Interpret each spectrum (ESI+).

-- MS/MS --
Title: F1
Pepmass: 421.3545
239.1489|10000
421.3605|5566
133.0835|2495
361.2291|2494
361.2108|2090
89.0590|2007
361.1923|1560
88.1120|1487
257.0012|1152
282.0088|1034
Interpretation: Small ions: 89.0590 C4H9O2+, 88.1120 C5H14N+. Eluted at 2.1 min.

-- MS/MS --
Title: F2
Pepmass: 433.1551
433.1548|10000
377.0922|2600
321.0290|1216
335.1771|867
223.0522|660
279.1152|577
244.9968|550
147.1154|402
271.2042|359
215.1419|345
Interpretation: Precursor loses C4H8 to 377.0922, H3PO4 to 335.1771. Formula candidates: C24H27NaO4P+ (score 0.10, explains 94%). Eluted at 2.1 min.

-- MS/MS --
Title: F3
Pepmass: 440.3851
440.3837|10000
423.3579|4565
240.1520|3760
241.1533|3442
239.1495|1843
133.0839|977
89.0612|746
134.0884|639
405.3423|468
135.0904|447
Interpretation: Precursor loses NH3 to 423.3579. Eluted at 2.1 min.

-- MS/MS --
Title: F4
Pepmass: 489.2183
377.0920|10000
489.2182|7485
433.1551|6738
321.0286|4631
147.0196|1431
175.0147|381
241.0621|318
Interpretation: Ion formula probably C23H39O7P2+. This ion alone may not settle the call. Eluted at 2.1 min.
Peak assignments: 489.2182: C23H39O7P2+ precursor; 433.1551: C19H31O7P2+; 377.0920: C15H23O7P2+; 321.0286: C11H15O7P2+

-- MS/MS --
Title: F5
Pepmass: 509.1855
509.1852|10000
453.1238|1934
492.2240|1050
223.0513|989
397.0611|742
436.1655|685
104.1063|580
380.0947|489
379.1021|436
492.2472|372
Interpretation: Precursor loses C4H8 to 453.1238. Small ions: 104.1063 C5H14NO+. Eluted at 2.1 min.

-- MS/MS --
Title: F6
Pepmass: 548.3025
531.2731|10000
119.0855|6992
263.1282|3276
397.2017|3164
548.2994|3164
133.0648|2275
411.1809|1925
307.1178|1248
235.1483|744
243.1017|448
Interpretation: Ion C33H42NO6+, likely [M+NH4]+ of C33H38O6; structure open. Eluted at 2.1 min.
Peak assignments: 548.2994: C33H42NO6+ precursor; 531.2731: C33H39O6+; 411.1809: C24H27O6+; 397.2017: C24H29O5+; 307.1178: C16H19O6+; 263.1282: C15H19O4+; 243.1017: C15H15O3+; 235.1483: C18H19+; 133.0648: C9H9O+; 119.0855: C9H11+

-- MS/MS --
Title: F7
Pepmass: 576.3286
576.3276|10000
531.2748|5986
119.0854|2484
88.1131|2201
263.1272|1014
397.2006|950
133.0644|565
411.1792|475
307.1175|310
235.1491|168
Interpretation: Small ions: 119.0854 C9H11+, 88.1131 C5H14N+. Formula candidates: C28H51NO9P+ (score 0.10, explains 95%). Eluted at 2.1 min.

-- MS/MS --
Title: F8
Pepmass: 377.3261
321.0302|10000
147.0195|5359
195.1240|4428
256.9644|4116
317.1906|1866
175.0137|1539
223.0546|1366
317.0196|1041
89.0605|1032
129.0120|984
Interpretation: Ion formula probably C21H45O5+. Eluted at 2.1 min.

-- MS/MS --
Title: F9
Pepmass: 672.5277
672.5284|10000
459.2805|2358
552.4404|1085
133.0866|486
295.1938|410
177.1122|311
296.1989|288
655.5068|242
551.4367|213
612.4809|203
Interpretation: Ion C34H74NO11+, likely [M+NH4]+ of C34H70O11; structure open. Eluted at 2.2 min.
Chance of each structure for C34H70O11 [M+NH4]+: CCCCCCCCCCCCCCOCCOCCOCCOCCOCCOCCOCCOCCOCCOCCO (35%); CCCCCCCCCCCCC(C)OCCOCCOCCOCCOCCOCCOCCOCCOCCOCCO (in silico) (5%); other (60%)
Peak assignments: 672.5284: C34H74NO11+ precursor; 552.4404: C33H60O6+•; 459.2805: C20H43O11+; 296.1989: C17H28O4+•; 295.1938: C20H25NO+•; 177.1122: C8H17O4+; 133.0866: C6H13O3+

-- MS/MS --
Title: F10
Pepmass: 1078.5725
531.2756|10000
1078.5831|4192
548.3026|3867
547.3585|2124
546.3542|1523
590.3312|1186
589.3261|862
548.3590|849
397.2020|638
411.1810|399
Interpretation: Ion formula probably C66H80NO12+. This ion alone may not settle the call. Much of the strong signal is not assigned to this ion. Eluted at 2.2 min.

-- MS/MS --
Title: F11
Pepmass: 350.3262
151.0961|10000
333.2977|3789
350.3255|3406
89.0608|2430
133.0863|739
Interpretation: [M+NH4]+ of C19H40O4; a weak lead is 2-[2-(2-tridecoxyethoxy)ethoxy]ethanol, CCCCCCCCCCCCCOCCOCCOCCO or something close to it. Eluted at 2.2 min.
Chance of each structure for C19H40O4 [M+NH4]+: 2-[2-(2-tridecoxyethoxy)ethoxy]ethanol, CCCCCCCCCCCCCOCCOCCOCCO (51%); other (49%)
Peak assignments: 350.3255: C19H44NO4+ precursor; 151.0961: C6H15O4+

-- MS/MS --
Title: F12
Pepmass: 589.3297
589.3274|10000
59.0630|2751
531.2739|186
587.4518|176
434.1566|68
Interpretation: Ion formula probably C35H45N2O6+. This ion alone may not settle the call. Eluted at 2.2 min.

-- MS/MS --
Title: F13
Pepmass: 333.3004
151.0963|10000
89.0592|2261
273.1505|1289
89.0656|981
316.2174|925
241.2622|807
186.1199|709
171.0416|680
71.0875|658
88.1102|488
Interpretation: Ion C19H41O4+, likely [M+H]+ of C19H40O4; structure open. A better scan would help confirm this. Eluted at 2.3 min.
Chance of each structure for C19H40O4 [M+H]+: 2-[2-(2-tridecoxyethoxy)ethoxy]ethanol, CCCCCCCCCCCCCOCCOCCOCCO (35%); other (65%)
Peak assignments: 151.0963: C6H15O4+

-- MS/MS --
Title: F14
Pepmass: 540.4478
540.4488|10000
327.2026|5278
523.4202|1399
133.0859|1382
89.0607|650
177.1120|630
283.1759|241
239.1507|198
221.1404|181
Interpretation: Ion C28H62NO8+, likely [M+NH4]+ of C28H58O8; structure open. Eluted at 2.3 min.
Chance of each structure for C28H58O8 [M+NH4]+: CCCCCCCCCCCCCCOCCOCCOCCOCCOCCOCCOCCO (26%); CCCCCCCCCCCCC(C)OCCOCCOCCOCCOCCOCCOCCO (in silico) (6%); other (68%)
Peak assignments: 540.4488: C28H62NO8+ precursor; 523.4202: C28H59O8+; 327.2026: C14H31O8+; 283.1759: C12H27O7+

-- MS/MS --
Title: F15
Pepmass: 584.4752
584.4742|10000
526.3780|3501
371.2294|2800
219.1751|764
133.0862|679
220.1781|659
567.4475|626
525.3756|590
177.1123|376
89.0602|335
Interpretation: The ion is C30H66NO9+. Eluted at 2.4 min.
Peak assignments: 584.4742: C30H66NO9+ precursor; 567.4475: C30H63O9+; 371.2294: C16H35O9+; 219.1751: C15H23O+; 177.1123: C8H17O4+; 133.0862: C6H13O3+; 89.0602: C4H9O2+

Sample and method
Species: Rattus norvegicus
This injection: material: plasma; time: 106 week of age; strain: low responder to training (LRT); sex: Female; method: RP LC-QTOF; treatment: 8 weeks exercise training
Title: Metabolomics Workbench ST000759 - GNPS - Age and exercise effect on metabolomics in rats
